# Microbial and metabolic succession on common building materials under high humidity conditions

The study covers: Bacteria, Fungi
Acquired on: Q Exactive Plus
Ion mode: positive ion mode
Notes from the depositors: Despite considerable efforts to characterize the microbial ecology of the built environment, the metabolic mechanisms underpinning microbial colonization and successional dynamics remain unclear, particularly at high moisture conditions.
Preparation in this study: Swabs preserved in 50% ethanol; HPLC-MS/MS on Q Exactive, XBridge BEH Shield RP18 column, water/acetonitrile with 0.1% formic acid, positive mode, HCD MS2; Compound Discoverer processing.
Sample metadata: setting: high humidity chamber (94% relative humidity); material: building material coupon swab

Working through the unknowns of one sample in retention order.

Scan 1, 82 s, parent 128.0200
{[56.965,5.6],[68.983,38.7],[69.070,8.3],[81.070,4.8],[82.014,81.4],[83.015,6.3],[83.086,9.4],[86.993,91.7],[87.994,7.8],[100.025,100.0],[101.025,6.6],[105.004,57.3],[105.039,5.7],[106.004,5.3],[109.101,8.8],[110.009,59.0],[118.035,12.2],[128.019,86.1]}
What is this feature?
Likely magnesium adduct ion: MgC3H6NO3+. (p = 0.56)

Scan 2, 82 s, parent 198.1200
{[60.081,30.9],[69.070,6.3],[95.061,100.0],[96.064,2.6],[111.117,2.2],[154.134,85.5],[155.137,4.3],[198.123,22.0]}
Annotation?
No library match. No formula scored well. Small ions: 69.070 C5H9+.

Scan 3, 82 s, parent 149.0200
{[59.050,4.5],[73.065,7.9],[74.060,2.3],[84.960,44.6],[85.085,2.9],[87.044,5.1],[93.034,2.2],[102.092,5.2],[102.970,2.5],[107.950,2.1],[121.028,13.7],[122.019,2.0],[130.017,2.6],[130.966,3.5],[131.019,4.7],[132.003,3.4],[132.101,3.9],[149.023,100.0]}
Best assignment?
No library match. No formula scored well. Small ions: 93.034 C6H5O+.

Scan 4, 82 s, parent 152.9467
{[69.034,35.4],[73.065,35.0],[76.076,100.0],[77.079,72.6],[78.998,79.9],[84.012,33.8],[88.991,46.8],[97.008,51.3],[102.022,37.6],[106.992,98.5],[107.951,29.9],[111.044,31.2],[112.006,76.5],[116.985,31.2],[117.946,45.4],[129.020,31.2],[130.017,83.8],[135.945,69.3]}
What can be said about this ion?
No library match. No formula scored well.

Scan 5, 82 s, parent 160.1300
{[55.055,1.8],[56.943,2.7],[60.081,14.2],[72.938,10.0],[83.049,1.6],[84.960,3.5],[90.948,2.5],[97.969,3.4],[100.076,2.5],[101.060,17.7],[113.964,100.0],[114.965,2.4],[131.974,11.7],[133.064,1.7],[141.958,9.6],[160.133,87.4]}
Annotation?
Tentative composition C8H18NO2+.

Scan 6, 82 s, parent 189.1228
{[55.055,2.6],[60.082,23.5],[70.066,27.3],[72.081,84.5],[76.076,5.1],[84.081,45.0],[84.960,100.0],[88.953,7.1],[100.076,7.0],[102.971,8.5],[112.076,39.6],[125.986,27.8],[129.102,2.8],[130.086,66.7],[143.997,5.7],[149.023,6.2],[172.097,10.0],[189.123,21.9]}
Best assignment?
C8H17N2O3+; most likely C8H16N2O3 as [M+H]+. No structure assigned. (p = 0.86).
Peak formulas, by exact mass: m/z 60.082 C3H10N+; m/z 70.066 C4H8N+; m/z 72.081 C4H10N+; m/z 76.076 C3H10NO+; m/z 84.081 C5H10N+; m/z 100.076 C5H10NO+ (C3H7NO2 lost); m/z 112.076 C6H10NO+ (C2H7NO2 lost); m/z 130.086 C6H12NO2+ (C2H5NO lost); m/z 172.097 C8H14NO3+ (NH3 lost); m/z 189.123 C8H17N2O3+ (precursor)

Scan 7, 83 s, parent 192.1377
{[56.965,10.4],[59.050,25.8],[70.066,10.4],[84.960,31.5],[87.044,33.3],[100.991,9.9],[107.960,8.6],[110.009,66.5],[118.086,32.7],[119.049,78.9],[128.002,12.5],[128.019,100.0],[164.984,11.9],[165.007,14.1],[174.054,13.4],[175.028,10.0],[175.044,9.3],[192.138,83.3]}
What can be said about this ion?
Tentative composition C12H18NO+. This scan alone may not settle the call. Some main peaks are unassigned, so the spectrum may be mixed.

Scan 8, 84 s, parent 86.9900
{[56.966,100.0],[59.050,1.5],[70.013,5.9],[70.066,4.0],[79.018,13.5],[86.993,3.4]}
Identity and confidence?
Likely inorganic or metal-containing ion. (p = 0.80)

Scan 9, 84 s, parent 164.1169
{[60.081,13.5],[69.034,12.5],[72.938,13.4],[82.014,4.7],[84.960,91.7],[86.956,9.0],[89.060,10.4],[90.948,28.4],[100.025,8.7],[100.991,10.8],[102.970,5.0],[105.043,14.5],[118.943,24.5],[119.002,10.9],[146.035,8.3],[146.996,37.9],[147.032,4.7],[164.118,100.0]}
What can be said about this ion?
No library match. No formula scored well. Mass differences fit C3H9N to 105.043. Small ions: 89.060 C4H9O2+, 60.081 C3H10N+.

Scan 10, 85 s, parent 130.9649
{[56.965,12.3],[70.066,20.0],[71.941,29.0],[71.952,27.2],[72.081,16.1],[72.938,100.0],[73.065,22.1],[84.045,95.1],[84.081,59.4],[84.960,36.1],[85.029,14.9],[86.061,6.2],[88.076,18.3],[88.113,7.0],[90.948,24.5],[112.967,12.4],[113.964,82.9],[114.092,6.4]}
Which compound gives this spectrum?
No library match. No formula scored well. Mass differences fit CH2O2 to 84.960, C2H2O3 to 56.965.

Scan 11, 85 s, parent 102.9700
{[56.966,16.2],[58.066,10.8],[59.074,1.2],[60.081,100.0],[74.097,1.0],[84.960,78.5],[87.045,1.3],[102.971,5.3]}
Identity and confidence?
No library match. No formula scored well. Mass differences fit H2O to 84.960, CH2O2 to 56.966.

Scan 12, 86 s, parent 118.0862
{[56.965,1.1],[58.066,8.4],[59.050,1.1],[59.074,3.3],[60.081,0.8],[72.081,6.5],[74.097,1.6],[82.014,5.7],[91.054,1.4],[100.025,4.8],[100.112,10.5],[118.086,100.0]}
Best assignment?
The ion is C5H12NO2+.

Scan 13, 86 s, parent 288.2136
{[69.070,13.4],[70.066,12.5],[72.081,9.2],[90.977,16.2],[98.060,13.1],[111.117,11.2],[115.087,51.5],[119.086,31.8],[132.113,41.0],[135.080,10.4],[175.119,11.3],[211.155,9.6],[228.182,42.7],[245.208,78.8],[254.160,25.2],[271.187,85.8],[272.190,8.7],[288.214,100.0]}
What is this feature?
C11H26N7O2+; most likely C11H25N7O2 as [M+H]+. No structure assigned. (p = 0.80).
Peak formulas, by exact mass: m/z 69.070 C5H9+; m/z 70.066 C4H8N+; m/z 72.081 C4H10N+; m/z 98.060 C5H8NO+; m/z 115.087 C5H11N2O+; m/z 132.113 C5H14N3O+; m/z 175.119 C6H15N4O2+; m/z 211.155 C10H19N4O+ (CH7N3O lost); m/z 228.182 C10H22N5O+ (CH4N2O lost); m/z 245.208 C10H25N6O+ (HNCO lost); m/z 271.187 C11H23N6O2+ (NH3 lost); m/z 288.214 C11H26N7O2+ (precursor)

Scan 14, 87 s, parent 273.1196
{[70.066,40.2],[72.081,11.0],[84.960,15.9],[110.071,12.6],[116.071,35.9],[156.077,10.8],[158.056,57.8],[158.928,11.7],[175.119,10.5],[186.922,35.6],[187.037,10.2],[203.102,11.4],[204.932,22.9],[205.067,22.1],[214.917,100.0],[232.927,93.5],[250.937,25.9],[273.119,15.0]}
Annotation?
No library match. No formula scored well. Small ions: 156.077 C6H10N3O2+, 116.071 C5H10NO2+, 110.071 C5H8N3+, 72.081 C4H10N+, 70.066 C4H8N+. Possible markers: 70.066 (proline immonium).

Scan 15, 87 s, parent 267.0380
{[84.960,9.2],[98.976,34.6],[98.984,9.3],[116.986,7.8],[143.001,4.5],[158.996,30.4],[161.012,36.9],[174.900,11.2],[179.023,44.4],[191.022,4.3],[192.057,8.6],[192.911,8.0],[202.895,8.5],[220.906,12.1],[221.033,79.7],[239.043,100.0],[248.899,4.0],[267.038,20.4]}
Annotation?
Likely calcium adduct ion: CaC7H15O8+. (p = 0.75)

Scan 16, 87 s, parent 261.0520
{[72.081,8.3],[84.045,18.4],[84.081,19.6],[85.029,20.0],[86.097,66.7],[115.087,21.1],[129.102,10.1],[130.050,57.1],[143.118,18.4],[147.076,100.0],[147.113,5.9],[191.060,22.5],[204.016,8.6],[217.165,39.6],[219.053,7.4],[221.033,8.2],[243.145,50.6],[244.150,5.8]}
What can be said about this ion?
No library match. No formula scored well. Small ions: 147.076 C5H11N2O3+, 130.050 C5H8NO3+, 85.029 C4H5O2+.

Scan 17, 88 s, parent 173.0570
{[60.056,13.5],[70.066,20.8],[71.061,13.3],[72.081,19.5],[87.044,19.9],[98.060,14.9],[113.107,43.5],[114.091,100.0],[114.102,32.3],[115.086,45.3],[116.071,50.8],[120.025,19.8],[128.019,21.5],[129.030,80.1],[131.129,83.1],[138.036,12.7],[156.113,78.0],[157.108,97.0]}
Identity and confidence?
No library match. No formula scored well. Small ions: 98.060 C5H8NO+, 87.044 C4H7O2+, 71.061 C3H7N2+, 70.066 C4H8N+. Possible markers: 70.066 (proline immonium).

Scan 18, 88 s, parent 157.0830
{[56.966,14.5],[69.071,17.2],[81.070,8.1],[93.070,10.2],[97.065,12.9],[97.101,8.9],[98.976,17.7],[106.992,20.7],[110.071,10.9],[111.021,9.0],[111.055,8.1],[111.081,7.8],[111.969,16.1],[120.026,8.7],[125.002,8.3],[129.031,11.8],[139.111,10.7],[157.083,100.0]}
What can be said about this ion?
Tentative composition C6H14NaO3+.

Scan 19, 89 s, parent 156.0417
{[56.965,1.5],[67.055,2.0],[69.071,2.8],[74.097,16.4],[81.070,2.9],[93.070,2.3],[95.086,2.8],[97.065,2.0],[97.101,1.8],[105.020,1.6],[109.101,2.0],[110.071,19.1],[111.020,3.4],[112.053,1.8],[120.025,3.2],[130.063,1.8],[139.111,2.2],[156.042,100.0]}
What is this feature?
The ion is C5H11KNO2+. This ion alone may not settle the call.

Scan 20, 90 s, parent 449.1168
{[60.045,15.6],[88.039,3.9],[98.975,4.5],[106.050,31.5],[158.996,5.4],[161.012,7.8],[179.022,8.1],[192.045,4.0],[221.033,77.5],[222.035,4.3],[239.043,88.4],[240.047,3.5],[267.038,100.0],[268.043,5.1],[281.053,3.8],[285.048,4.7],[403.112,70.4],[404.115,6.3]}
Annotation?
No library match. No formula scored well. Mass differences fit CH2O2 to 403.112. Small ions: 106.050 C3H8NO3+, 60.045 C2H6NO+.

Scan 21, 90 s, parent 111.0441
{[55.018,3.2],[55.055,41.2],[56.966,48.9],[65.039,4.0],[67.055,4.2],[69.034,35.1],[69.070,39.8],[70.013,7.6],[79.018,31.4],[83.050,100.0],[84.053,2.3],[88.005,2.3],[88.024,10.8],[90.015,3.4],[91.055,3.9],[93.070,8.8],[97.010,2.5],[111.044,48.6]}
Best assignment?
C6H7O2+; most likely C6H6O2 as [M+H]+. No structure assigned. (p = 0.76).
Chance of each structure for C6H6O2 [M+H]+: methyl pent-4-en-2-ynoate, C=CC#CC(=O)OC: 0.07; methyl cyclobutadienecarboxylate, COC(=O)C1=CC=C1: 0.05; 5-methoxypent-4-en-2-ynal, COC=CC#CC=O: 0.03; something else: 0.85
Peak formulas, by exact mass: m/z 55.055 C4H7+ (C2O2 lost); m/z 67.055 C5H7+ (CO2 lost); m/z 69.034 C4H5O+ (C2H2O lost); m/z 79.018 C5H3O+ (CH4O lost); m/z 83.050 C5H7O+ (CO lost); m/z 111.044 C6H7O2+ (precursor)

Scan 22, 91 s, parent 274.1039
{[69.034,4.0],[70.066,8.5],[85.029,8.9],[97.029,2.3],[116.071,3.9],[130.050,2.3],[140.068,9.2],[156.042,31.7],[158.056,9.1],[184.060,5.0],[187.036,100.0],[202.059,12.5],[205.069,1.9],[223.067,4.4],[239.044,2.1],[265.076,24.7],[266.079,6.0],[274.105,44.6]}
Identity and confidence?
Tentative composition C13H17NNaO4+. This scan alone may not settle the call. (p = 0.75).
Chance of each structure for C13H17NO4 [M+Na]+: 2-hydroxy-3-methoxy-5-(morpholin-4-ylmethyl)benzaldehyde, COc1cc(CN2CCOCC2)cc(C=O)c1O: 0.14; methyl 2-hydroxy-5-(morpholin-4-ylmethyl)benzoate, COC(=O)c1cc(CN2CCOCC2)ccc1O: 0.03; something else: 0.83
Peak formulas, by exact mass: m/z 69.034 C4H5O+; m/z 70.066 C4H8N+; m/z 85.029 C4H5O2+; m/z 140.068 C5H11NNaO2+; m/z 156.042 C8H7NNaO+; m/z 184.060 C8H10NO4+ (C5H7Na lost); m/z 187.036 C9H8NaO3+ (C4H9NO lost); m/z 274.105 C13H17NNaO4+ (precursor)

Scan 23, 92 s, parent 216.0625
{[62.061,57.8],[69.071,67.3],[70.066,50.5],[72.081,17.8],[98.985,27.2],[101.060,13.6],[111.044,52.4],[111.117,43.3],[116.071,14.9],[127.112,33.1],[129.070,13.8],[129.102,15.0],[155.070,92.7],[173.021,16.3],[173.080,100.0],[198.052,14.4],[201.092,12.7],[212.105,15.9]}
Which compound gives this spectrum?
Tentative composition C5H15NO6P+. (p = 0.78).
Peak formulas, by exact mass: m/z 62.061 C2H8NO+; m/z 69.071 C5H9+; m/z 70.066 C4H8N+; m/z 72.081 C4H10N+; m/z 98.985 H4O4P+; m/z 101.060 C5H9O2+; m/z 116.071 C5H10NO2+ (H5O4P lost); m/z 173.021 C3H10O6P+ (C2H5N lost); m/z 198.052 C5H13NO5P+ (H2O lost)

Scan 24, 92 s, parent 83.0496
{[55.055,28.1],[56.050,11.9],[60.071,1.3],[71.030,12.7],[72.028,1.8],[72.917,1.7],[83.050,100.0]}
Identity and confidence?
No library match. No formula scored well. Mass differences fit CO to 55.055. Small ions: 55.055 C4H7+.

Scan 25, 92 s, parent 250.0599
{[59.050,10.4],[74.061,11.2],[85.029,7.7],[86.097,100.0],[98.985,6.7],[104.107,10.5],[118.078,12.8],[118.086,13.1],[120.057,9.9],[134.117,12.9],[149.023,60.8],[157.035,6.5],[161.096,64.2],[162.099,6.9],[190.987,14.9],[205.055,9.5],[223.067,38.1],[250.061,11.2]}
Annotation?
Tentative composition C7H18KNO4P+. This ion alone may not settle the call. (p = 0.89).
Peak formulas, by exact mass: m/z 59.050 C3H7O+; m/z 74.061 C3H8NO+; m/z 86.097 C5H12N+; m/z 104.107 C5H14NO+; m/z 190.987 C4H9KO4P+ (C3H9N lost); m/z 250.061 C7H18KNO4P+ (precursor)
